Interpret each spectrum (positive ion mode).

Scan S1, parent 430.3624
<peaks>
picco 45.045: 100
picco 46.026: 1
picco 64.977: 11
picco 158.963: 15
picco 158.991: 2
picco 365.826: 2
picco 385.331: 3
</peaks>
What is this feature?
Candidate ion formulas, none certain: C23H48N3O4+ 0.13.

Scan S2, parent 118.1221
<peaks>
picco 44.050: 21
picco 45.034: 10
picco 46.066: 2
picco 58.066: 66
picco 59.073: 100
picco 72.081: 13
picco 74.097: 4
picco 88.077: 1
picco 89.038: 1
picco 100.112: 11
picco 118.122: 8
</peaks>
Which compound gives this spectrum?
Precursor loses H2O to 100.112, C2H6O to 72.081. Assigned ions: 72.081 C4H10N+, 58.066 C3H8N+, 44.050 C2H6N+. [M+H]+ of C6H15NO, probably N,N-Diethylethanolamine, CCN(CC)CCO. Likely class: Organonitrogen compounds. Estimated probability 0.80.
Candidates for C6H15NO [M+H]+, with the chance of each: 0.80 N,N-Diethylethanolamine, CCN(CC)CCO; 0.20 none of these

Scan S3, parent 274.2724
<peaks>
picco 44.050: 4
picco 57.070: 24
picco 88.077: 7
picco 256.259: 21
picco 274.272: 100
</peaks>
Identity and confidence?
Fragments: 88.077 C4H10NO+, 57.070 C4H9+, 44.050 C2H6N+. [M+H]+ of C16H35NO2; a weak lead is Lauryldiethanolamine, CCCCCCCCCCCCN(CCO)CCO or something close to it. Estimated probability 0.52.
Candidates for C16H35NO2 [M+H]+, with the chance of each: 0.48 Lauryldiethanolamine, CCCCCCCCCCCCN(CCO)CCO; 0.52 none of these

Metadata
Source: Homo sapiens
Instrument: 6545 Q-TOF LC/MS
Dataset: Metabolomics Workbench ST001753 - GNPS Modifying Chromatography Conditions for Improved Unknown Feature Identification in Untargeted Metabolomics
Keywords: GNPS
